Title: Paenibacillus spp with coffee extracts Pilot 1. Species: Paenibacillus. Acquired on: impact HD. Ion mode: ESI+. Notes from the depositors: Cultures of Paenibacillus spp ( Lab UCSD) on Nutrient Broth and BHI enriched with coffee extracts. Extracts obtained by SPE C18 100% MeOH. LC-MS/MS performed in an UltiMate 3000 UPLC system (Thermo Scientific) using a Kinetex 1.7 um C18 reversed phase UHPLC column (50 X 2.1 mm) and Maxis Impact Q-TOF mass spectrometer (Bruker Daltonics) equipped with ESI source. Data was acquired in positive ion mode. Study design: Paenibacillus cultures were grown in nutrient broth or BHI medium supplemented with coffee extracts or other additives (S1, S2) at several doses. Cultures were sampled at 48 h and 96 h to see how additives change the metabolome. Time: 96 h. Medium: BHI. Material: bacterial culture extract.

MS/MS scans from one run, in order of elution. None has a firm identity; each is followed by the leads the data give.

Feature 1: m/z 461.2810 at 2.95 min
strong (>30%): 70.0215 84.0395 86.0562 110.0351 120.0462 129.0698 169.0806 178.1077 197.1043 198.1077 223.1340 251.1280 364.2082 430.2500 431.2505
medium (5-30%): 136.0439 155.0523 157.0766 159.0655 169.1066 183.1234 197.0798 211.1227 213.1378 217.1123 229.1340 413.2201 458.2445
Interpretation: Low-mass fragments fit 129.0698 C10H9+. Formula: undetermined. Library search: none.

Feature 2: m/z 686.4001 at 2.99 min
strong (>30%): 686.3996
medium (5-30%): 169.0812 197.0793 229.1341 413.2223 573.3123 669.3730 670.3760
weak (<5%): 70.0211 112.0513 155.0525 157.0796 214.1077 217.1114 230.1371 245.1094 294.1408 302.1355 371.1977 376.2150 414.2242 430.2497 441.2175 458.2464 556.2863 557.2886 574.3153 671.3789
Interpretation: Neutral losses: NH3 to 669.3730. Formula: undetermined. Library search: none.

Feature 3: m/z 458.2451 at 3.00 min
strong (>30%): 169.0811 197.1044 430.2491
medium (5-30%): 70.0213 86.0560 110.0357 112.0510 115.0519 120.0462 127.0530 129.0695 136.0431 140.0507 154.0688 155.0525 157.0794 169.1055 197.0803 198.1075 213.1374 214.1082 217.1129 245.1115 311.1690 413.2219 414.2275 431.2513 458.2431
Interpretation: Neutral losses: CO to 430.2491, CH3NO to 413.2219. Low-mass fragments fit 129.0695 C10H9+. Formula: undetermined. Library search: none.

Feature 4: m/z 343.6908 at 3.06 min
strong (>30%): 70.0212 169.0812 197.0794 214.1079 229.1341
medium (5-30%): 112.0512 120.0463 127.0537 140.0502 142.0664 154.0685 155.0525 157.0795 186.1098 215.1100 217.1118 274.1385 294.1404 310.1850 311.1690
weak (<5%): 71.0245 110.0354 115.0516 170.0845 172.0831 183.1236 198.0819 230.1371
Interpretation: Low-mass fragments fit 140.0502 C10H6N+, 127.0537 C10H7+. Formula: undetermined. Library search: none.

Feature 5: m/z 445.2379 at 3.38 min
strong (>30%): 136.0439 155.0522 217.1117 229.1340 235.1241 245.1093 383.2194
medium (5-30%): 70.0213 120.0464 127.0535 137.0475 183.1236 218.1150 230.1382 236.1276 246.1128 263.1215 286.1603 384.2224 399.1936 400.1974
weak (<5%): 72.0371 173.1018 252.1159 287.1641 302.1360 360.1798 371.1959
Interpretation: Probably not a sample metabolite as such: magnesium adduct ion, MgC17H38N2O8Na+.

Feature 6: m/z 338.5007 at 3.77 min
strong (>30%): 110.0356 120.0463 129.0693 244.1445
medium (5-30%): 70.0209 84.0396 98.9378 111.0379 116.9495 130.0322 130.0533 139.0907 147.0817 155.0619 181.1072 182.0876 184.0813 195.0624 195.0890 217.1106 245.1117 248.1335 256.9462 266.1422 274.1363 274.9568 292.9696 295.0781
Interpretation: Low-mass fragments fit 129.0693 C10H9+. Formula: undetermined. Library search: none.

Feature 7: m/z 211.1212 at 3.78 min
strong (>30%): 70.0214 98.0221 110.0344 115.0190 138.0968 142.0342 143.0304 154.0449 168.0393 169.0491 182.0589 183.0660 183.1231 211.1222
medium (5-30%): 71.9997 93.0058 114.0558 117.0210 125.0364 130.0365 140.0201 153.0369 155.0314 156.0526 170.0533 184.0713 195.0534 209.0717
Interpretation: Low-mass fragments fit 114.0558 C5H8NO2+. Formula: undetermined. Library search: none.

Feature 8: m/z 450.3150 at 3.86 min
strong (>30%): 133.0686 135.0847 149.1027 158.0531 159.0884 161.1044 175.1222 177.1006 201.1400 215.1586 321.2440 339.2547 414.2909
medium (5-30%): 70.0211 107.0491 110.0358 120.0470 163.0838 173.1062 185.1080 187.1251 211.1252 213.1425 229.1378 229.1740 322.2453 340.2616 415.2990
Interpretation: Low-mass fragments fit 107.0491 C7H7O+. Formula: undetermined. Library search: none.

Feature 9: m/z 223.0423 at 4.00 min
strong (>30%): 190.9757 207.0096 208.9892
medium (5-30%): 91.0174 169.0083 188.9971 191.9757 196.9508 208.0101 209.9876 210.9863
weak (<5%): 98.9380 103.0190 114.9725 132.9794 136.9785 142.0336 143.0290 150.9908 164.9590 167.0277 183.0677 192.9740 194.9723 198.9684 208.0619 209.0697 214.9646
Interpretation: Likely inorganic or metal-containing ion. A better scan would help confirm this.

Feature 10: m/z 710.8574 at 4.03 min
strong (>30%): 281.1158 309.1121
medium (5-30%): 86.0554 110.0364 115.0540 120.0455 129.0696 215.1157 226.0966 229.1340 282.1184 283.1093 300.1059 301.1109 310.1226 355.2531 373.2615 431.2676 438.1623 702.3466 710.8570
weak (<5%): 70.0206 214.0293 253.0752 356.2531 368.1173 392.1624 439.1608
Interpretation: Low-mass fragments fit 129.0696 C10H9+, 115.0540 C9H7+. Formula: undetermined. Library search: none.

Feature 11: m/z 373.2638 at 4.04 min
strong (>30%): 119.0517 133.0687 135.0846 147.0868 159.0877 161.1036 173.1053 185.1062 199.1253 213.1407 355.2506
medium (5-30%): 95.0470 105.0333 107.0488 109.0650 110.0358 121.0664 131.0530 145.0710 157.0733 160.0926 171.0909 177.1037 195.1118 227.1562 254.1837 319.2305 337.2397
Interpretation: Neutral losses: 3 H2O to 319.2305. Low-mass fragments fit 171.0909 C11H11N2+, 109.0650 C7H9O+. Formula: undetermined. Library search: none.

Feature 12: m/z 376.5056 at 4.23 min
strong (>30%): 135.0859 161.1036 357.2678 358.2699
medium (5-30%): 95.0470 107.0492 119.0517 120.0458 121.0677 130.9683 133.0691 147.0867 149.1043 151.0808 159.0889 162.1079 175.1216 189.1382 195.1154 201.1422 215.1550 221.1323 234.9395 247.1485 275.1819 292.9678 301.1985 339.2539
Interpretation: Low-mass fragments fit 107.0492 C7H7O+. Formula: undetermined. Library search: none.

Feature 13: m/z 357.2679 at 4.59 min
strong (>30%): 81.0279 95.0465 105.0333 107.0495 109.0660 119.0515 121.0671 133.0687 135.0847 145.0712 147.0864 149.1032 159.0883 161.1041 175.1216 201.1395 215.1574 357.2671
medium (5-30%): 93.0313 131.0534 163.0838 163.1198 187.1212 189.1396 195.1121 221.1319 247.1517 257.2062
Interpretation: Low-mass fragments fit 107.0495 C7H7O+. Formula: undetermined. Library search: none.

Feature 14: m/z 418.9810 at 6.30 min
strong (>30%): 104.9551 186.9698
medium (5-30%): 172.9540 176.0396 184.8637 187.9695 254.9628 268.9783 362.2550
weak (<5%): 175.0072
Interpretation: Likely inorganic or metal-containing ion.

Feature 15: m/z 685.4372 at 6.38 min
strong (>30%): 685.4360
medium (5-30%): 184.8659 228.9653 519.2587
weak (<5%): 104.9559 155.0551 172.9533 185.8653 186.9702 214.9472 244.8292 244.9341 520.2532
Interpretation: Ion formula C42H63NaO4P+; adduct and structure open. Another ion of the same compound would help confirm this.

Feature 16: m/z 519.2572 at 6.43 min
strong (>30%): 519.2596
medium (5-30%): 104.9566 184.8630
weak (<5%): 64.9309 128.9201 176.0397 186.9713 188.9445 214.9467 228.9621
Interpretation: Ion formula probably C27H34F3N4O3+. A better scan would help confirm this.

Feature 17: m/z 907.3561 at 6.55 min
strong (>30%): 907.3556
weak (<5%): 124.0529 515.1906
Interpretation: Ion formula probably C42H60NaO20+. A better scan would help confirm this.

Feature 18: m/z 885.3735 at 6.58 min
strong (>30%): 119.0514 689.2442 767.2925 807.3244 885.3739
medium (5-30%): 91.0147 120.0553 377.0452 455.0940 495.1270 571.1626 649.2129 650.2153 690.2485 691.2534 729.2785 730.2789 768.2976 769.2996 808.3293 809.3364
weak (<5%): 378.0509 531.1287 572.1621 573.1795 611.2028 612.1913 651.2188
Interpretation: Ion formula probably C42H61O20+. Another ion of the same compound would help confirm this.

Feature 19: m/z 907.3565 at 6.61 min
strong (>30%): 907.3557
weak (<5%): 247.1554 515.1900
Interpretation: Ion formula probably C42H60NaO20+. A better scan would help confirm this.
